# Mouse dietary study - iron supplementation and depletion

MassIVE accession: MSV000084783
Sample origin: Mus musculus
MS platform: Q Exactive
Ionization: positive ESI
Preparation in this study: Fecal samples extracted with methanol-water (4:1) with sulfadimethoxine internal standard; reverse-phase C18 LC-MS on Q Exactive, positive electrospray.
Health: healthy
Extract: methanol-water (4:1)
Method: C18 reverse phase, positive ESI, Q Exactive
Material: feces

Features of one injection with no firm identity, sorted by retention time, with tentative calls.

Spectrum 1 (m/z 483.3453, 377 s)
(205.134, 1) <C12H17N2O+>;(223.145, 4) <C12H19N2O2+>;(261.197, 1) <C16H25N2O+>;(275.212, 3) <C17H27N2O+>;(279.207, 4) <C16H27N2O2+>;(293.223, 7) <C17H29N2O2+ (C9H18O4 lost)>;(334.178, 1);(352.189, 1);(365.244, 1) <C20H33N2O4+ (C6H14O2 lost)>;(370.198, 1);(429.313, 2) <C26H41N2O3+ (3 H2O lost)>;(447.323, 13) <C26H43N2O4+ (2 H2O lost)>;(465.333, 25) <C26H45N2O5+ (H2O lost)>;(483.343, 100) <C26H47N2O6+ precursor>
-> Best ion formula, uncertain: C26H47N2O6+. Estimated probability 0.59.

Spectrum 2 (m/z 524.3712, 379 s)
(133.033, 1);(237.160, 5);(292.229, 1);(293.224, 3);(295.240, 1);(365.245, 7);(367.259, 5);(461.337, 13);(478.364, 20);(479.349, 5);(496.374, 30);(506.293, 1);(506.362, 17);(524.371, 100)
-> Precursor loses H2O to 506.362. Tentative formulas, best first: C28H50N3O6+ (score 0.53, explains 84%). Top candidate: [M+H]+ of C28H49N3O6. If C28H50N3O6+: peaks explained: 506.362 C28H48N3O5+, 496.374 C27H50N3O5+, 479.349 C27H47N2O5+, 478.364 C27H48N3O4+, 461.337 C27H45N2O4+, 367.259 C20H35N2O4+, 365.245 C20H33N2O4+, 295.240 C17H31N2O2+, 293.224 C17H29N2O2+, 292.229 C18H30NO2+, 237.160 C13H21N2O2+.

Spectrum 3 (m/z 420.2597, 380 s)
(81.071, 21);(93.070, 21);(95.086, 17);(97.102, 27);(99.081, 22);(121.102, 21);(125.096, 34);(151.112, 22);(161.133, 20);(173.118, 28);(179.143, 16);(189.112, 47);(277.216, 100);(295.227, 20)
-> Tentative formulas, best first: C20H38NO8+ (score 0.69, explains 96%). Top candidate: [M+NH4]+ of C20H34O8. If C20H38NO8+: fragments: 295.227 C18H31O3+, 277.216 C18H29O2+, 189.112 C9H17O4+, 179.143 C12H19O+, 173.118 C9H17O3+, 161.133 C12H17+, 151.112 C10H15O+, 125.096 C8H13O+, 121.102 C9H13+, 99.081 C6H11O+, 97.102 C7H13+, 95.086 C7H11+, 93.070 C7H9+, 81.071 C6H9+.

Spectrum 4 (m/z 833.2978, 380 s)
(163.856, 2);(175.037, 79) <C8H8NaO3+>;(220.142, 3);(439.139, 7);(440.141, 3);(453.156, 10);(504.963, 3);(833.299, 100) <C42H50NaO16+ precursor>
-> Ion C42H50NaO16+, likely [M+Na]+ of C42H50O16; structure open. Estimated probability 0.85.
Possible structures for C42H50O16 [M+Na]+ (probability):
- COc1cc(C(O)C(CO)Oc2c(OC)cc(C3OCC4C(c5cc(OC)c(OC(CO)C(O)c6ccc(O)c(OC)c6)c(OC)c5)OCC34)cc2OC)ccc1O 0.22
- COc1cc(C(O)C(CO)Oc2ccc(C(O)C(CO)Oc3c(OC)cc(C4OCC5C(c6cc(OC)c(O)c(OC)c6)OCC45)cc3OC)cc2OC)ccc1O 0.06
- COc1cc(C(O)C(CO)Oc2c(OC)cc(C(O)C(CO)Oc3c(OC)cc(C4Oc5c(OC)cc(C=CCO)cc5C4CO)cc3OC)cc2OC)ccc1O 0.05
- COc1cc(C(O)C(CO)Oc2c(OC)cc(C3OCC4C(c5cc(OC)c(OC(CO)C(O)c6cccc(O)c6OC)c(OC)c5)OCC34)cc2OC)ccc1O 0.04
- something else 0.63

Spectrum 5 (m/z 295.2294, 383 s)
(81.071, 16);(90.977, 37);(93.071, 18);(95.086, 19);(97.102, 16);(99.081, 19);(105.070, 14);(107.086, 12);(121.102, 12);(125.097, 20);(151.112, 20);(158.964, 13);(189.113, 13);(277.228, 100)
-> Small ions: 107.086 C8H11+, 97.102 C7H13+, 95.086 C7H11+, 93.071 C7H9+, 81.071 C6H9+.

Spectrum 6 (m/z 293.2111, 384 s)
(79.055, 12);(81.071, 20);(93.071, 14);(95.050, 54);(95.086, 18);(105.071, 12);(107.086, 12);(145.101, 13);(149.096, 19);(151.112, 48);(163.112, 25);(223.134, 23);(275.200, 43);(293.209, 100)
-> Small ions: 107.086 C8H11+, 105.071 C8H9+, 95.086 C7H11+, 95.050 C6H7O+, 93.071 C7H9+, 81.071 C6H9+, 79.055 C6H7+.

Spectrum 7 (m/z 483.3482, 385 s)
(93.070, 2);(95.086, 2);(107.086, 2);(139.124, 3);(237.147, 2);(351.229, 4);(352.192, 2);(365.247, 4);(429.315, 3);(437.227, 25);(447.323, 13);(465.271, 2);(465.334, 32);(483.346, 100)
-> Small ions: 139.124 C8H15N2+, 107.086 C8H11+, 95.086 C7H11+, 93.070 C7H9+.

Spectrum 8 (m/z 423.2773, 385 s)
(81.071, 7) <C6H9+>;(95.086, 9) <C7H11+>;(145.101, 8) <C11H13+>;(157.102, 11) <C12H13+>;(159.117, 13) <C12H15+>;(185.133, 15) <C14H17+>;(327.232, 10) <C22H31O2+ (C2H8O4 lost)>;(333.225, 11);(341.248, 20) <C23H33O2+ (CH6O4 lost)>;(351.232, 58) <C24H31O2+ (H8O4 lost)>;(369.243, 94) <C24H33O3+ (3 H2O lost)>;(387.253, 100) <C24H35O4+ (2 H2O lost)>;(405.265, 88) <C24H37O5+ (H2O lost)>;(423.280, 11) <C24H39O6+ precursor>
-> Ion C24H39O6+, likely [M+H]+ of C24H38O6; structure open. Estimated probability 0.89.
Possible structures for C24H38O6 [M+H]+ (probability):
- CC(CCC(=O)O)C1CCC2C3C(O)CC4CC(O)CCC4(C)C3C(=O)C(O)C12C 0.17
- CC(CCC(=O)O)C1CCC2C3C(=O)C(O)C4CC(O)CCC4(C)C3CC(O)C12C 0.13
- something else 0.70

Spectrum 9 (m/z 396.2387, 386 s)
(93.071, 1) <C7H9+>;(95.086, 1) <C7H11+>;(109.101, 1) <C8H13+>;(142.105, 1);(154.123, 3) <C9H16NO+>;(195.101, 1) <C9H16NaO3+>;(315.193, 1);(333.205, 6) <C18H30NaO4+ (CH5NO2 lost)>;(351.215, 4) <C18H32NaO5+ (CH3NO lost)>;(360.219, 3);(378.182, 2);(378.227, 27) <C19H33NNaO5+ (H2O lost)>;(378.275, 3);(396.237, 100) <C19H35NNaO6+ precursor>
-> Best ion formula, uncertain: C19H35NNaO6+. Estimated probability 0.69.

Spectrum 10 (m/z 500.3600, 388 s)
(151.113, 6) <C10H15O+>;(154.123, 7) <C9H16NO+>;(172.134, 12) <C9H18NO2+>;(211.133, 6) <C12H19O3+>;(214.144, 15) <C11H20NO3+>;(293.211, 19) <C18H29O3+>;(294.243, 32) <C18H32NO2+>;(298.239, 7) <C17H32NO3+>;(312.218, 73) <C17H30NO4+ (C10H20O3 lost)>;(312.255, 32) <C18H34NO3+ (C9H16O4 lost)>;(454.265, 6);(464.338, 22) <C27H46NO5+ (2 H2O lost)>;(482.349, 8) <C27H48NO6+ (H2O lost)>;(500.360, 100) <C27H50NO7+ precursor>
-> Best ion formula, uncertain: C27H50NO7+. A better scan would help confirm this. Estimated probability 0.78.

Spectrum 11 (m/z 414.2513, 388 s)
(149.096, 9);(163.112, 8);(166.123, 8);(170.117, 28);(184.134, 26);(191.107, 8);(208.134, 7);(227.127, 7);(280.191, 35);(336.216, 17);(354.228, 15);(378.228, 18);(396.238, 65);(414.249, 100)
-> Tentative formulas, best first: C21H36NO7+ (score 0.64, explains 96%). Top candidate: [M+H]+ of C21H35NO7. If C21H36NO7+: main product ions: 396.238 C21H34NO6+, 378.228 C21H32NO5+, 354.228 C19H32NO5+, 280.191 C16H26NO3+, 208.134 C12H18NO2+, 191.107 C12H15O2+, 184.134 C10H18NO2+, 170.117 C9H16NO2+, 166.123 C10H16NO+, 163.112 C11H15O+, 149.096 C10H13O+.

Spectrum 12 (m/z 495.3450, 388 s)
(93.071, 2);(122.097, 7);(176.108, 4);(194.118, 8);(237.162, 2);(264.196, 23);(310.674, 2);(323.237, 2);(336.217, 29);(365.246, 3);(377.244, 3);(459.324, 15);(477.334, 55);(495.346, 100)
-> Precursor loses 2 H2O to 459.324. Small ions: 122.097 C8H12N+. Tentative formulas, best first: C27H47N2O6+ (score 0.49, explains 83%).

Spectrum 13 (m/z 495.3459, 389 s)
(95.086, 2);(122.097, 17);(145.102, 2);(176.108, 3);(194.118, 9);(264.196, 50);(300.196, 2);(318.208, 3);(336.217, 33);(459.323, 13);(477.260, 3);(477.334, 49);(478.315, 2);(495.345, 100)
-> Small ions: 122.097 C8H12N+. Tentative formulas, best first: C27H47N2O6+ (score 0.30, explains 86%).

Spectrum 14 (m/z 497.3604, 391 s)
(191.155, 2) <C12H19N2+>;(219.150, 1);(237.160, 6) <C13H21N2O2+>;(247.218, 1);(275.213, 1) <C17H27N2O+>;(289.228, 3) <C18H29N2O+>;(293.223, 5) <C17H29N2O2+>;(307.238, 8) <C18H31N2O2+ (C9H18O4 lost)>;(323.234, 1);(379.259, 2) <C21H35N2O4+ (C6H14O2 lost)>;(443.328, 2) <C27H43N2O3+ (3 H2O lost)>;(461.338, 17) <C27H45N2O4+ (2 H2O lost)>;(479.349, 31) <C27H47N2O5+ (H2O lost)>;(497.359, 100) <C27H49N2O6+ precursor>
-> Ion C27H49N2O6+, likely [M+H]+ of C27H48N2O6; structure open. Estimated probability 0.70.

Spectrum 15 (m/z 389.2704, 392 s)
(85.065, 20) <C5H9O+>;(95.086, 17) <C7H11+>;(119.086, 12) <C9H11+>;(133.101, 13) <C10H13+>;(157.101, 19) <C12H13+>;(159.117, 22) <C12H15+>;(197.133, 13) <C15H17+ (C9H20O4 lost)>;(199.149, 13) <C15H19+ (C9H18O4 lost)>;(211.148, 17) <C16H19+ (C8H18O4 lost)>;(317.224, 14);(335.237, 33) <C24H31O+ (3 H2O lost)>;(353.248, 94) <C24H33O2+ (2 H2O lost)>;(371.259, 100) <C24H35O3+ (H2O lost)>;(389.274, 37) <C24H37O4+ precursor>
-> Likely CC(CCC(=O)O)C1CCC2C3C(O)C(O)C4CC(O)CCC4(C)C3CC(O)C12C or a close isomer (C24H40O6, [M+H-2H2O]+). Class: Steroids and steroid derivatives. Estimated probability 0.81.
Possible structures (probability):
- 3beta,7alpha,12alpha-Trihydroxychol-5-en-24-oic Acid, CC(CCC(=O)O)C1CCC2C3C(O)C=C4CC(O)CCC4(C)C3CC(O)C12C as [M+H-H2O]+ 0.11
- CC(CCC(=O)O)C1CCC2C3C(O)C(O)C4CC(O)CCC4(C)C3CC(O)C12C as [M+H-2H2O]+ 0.05
- CC(CCC(=O)O)C1CCC2C3C(=O)C(O)C4CC(O)CCC4(C)C3CCC12C as [M+H-H2O]+ 0.04
- something else 0.80

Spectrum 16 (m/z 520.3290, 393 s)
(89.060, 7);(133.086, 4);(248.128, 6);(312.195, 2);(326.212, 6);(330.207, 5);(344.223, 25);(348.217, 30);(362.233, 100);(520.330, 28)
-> Small ions: 89.060 C4H9O2+. Tentative formulas, best first: C29H46NO7+ (score 0.30, explains 97%).

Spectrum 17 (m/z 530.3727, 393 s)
(125.097, 7) <C8H13O+>;(184.134, 17) <C10H18NO2+>;(192.139, 15) <C12H18NO+>;(202.144, 23) <C10H20NO3+>;(208.133, 12) <C12H18NO2+>;(210.149, 13) <C12H20NO2+>;(226.144, 15) <C12H20NO3+>;(244.155, 21) <C12H22NO4+>;(306.243, 12) <C19H32NO2+>;(342.265, 26) <C19H36NO4+ (C9H16O4 lost)>;(344.246, 8) <C18H34NO5+ (C10H18O3 lost)>;(394.262, 7);(512.361, 24) <C28H50NO7+ (H2O lost)>;(530.371, 100) <C28H52NO8+ precursor>
-> Best ion formula, uncertain: C28H52NO8+. Estimated probability 0.87.

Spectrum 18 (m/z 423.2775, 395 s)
(81.071, 11) <C6H9+>;(93.071, 8) <C7H9+>;(95.086, 10) <C7H11+>;(157.101, 8) <C12H13+>;(159.117, 8) <C12H15+>;(189.128, 11) <C13H17O+>;(225.164, 8) <C17H21+ (C7H18O6 lost)>;(278.220, 10);(333.223, 23) <C24H29O+ (H10O5 lost)>;(341.247, 8) <C23H33O2+ (CH6O4 lost)>;(351.233, 85) <C24H31O2+ (H8O4 lost)>;(369.243, 100) <C24H33O3+ (3 H2O lost)>;(387.254, 47) <C24H35O4+ (2 H2O lost)>;(405.313, 8)
-> Ion C24H39O6+, likely [M+H]+ of C24H38O6; structure open. Class: Steroids and steroid derivatives. A better scan would help confirm this. Estimated probability 0.82.
Possible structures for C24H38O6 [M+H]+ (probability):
- CC(CCC(=O)O)C1CCC2C3C(O)CC4CC(O)CCC4(C)C3C(=O)C(O)C12C 0.12
- CC(CCC(=O)O)C1CCC2C3C(=O)C(O)C4CC(O)CCC4(C)C3CC(O)C12C 0.05
- something else 0.83

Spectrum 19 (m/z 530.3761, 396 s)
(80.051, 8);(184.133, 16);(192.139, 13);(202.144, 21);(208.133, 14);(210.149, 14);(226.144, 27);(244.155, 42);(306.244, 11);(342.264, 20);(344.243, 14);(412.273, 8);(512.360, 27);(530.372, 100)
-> Small ions: 80.051 C5H6N+.

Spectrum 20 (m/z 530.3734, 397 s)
(80.051, 10) <C5H6N+>;(184.135, 8) <C10H18NO2+>;(192.140, 11);(202.144, 16) <C10H20NO3+>;(208.133, 20) <C12H18NO2+>;(210.149, 15) <C12H20NO2+>;(211.134, 6) <C12H19O3+>;(226.144, 30) <C12H20NO3+>;(244.155, 44) <C12H22NO4+>;(306.245, 9) <C19H32NO2+>;(342.266, 17) <C19H36NO4+ (C9H16O4 lost)>;(344.245, 13) <C18H34NO5+ (C10H18O3 lost)>;(512.362, 28) <C28H50NO7+ (H2O lost)>;(530.371, 100) <C28H52NO8+ precursor>
-> Best ion formula, uncertain: C28H52NO8+. Estimated probability 0.87.

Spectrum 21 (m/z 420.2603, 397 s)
(81.071, 18) <C6H9+>;(109.102, 18) <C8H13+>;(121.102, 18) <C9H13+>;(173.118, 36) <C9H17O3+>;(277.216, 56) <C18H29O2+ (C2H9NO6 lost)>;(285.186, 17) <C19H25O2+ (CH13NO6 lost)>;(290.212, 100) <C18H28NO2+ (C2H10O6 lost)>;(295.227, 19) <C18H31O3+ (C2H7NO5 lost)>;(303.195, 37) <C19H27O3+ (CH11NO5 lost)>;(313.180, 24);(321.206, 18) <C19H29O4+ (CH9NO4 lost)>;(331.191, 79) <C20H27O4+ (H11NO4 lost)>;(349.201, 94) <C20H29O5+ (H9NO3 lost)>;(367.212, 21) <C20H31O6+ (2 H2O + NH3 lost)>
-> Best ion formula, uncertain: C20H38NO8+. A better scan would help confirm this. Estimated probability 0.85.

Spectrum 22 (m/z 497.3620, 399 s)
(95.086, 1);(191.155, 1);(237.161, 3) <C13H21N2O2+>;(307.237, 1);(319.242, 1);(361.250, 1);(365.244, 5) <C20H33N2O4+ (C7H16O2 lost)>;(379.260, 5) <C21H35N2O4+ (C6H14O2 lost)>;(443.326, 2);(451.246, 2);(461.339, 14) <C27H45N2O4+ (2 H2O lost)>;(479.278, 1);(479.349, 29) <C27H47N2O5+ (H2O lost)>;(497.361, 100) <C27H49N2O6+ precursor>
-> Best ion formula, uncertain: C27H49N2O6+. A better scan would help confirm this. Estimated probability 0.65.

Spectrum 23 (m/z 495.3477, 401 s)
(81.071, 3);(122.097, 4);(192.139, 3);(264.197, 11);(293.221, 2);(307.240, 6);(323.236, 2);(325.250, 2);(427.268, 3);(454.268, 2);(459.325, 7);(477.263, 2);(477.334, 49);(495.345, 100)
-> Small ions: 122.097 C8H12N+, 81.071 C6H9+.

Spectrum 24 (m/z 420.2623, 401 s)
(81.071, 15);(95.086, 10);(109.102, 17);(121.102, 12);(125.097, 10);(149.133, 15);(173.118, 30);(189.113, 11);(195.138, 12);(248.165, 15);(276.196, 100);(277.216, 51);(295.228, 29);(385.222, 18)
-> Small ions: 149.133 C11H17+, 121.102 C9H13+, 109.102 C8H13+, 95.086 C7H11+, 81.071 C6H9+.

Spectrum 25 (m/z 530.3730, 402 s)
(138.128, 23) <C9H16N+>;(154.123, 4) <C9H16NO+>;(172.134, 4) <C9H18NO2+>;(208.133, 11);(226.145, 15) <C12H20NO3+>;(244.155, 35) <C12H22NO4+>;(296.224, 5) <C17H30NO3+>;(306.244, 13) <C19H32NO2+>;(324.255, 6) <C19H34NO3+>;(342.265, 22) <C19H36NO4+ (C9H16O4 lost)>;(416.269, 5);(494.354, 5);(512.360, 24) <C28H50NO7+ (H2O lost)>;(530.371, 100) <C28H52NO8+ precursor>
-> Best ion formula, uncertain: C28H52NO8+. Estimated probability 0.87.

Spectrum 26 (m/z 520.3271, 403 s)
(89.060, 6);(133.086, 4);(190.123, 6) <C12H16NO+>;(208.133, 17) <C12H18NO2+>;(276.196, 2);(312.196, 5) <C20H26NO2+>;(330.207, 23) <C20H28NO3+ (C9H18O4 lost)>;(348.217, 100) <C20H30NO4+ (C9H16O3 lost)>;(520.323, 19) <C29H46NO7+ precursor>
-> Best ion formula, uncertain: C29H46NO7+. This ion alone may not settle the call. Estimated probability 0.63.

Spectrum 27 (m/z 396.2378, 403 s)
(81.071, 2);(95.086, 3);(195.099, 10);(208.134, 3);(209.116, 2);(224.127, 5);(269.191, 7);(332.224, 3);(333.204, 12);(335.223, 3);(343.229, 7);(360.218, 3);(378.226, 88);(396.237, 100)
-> Tentative formulas, best first: C19H35NNaO6+ (score 0.10, explains 73%).

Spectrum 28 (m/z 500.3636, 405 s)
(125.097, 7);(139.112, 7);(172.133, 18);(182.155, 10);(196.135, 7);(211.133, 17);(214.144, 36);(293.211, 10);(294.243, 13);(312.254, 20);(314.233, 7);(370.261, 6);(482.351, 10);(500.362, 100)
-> Small ions: 125.097 C8H13O+.

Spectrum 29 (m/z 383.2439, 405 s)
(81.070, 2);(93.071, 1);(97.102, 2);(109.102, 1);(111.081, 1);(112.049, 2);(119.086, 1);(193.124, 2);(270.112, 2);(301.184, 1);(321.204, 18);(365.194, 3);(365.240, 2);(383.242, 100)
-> Small ions: 119.086 C9H11+, 111.081 C7H11O+, 109.102 C8H13+, 97.102 C7H13+, 93.071 C7H9+, 81.070 C6H9+.
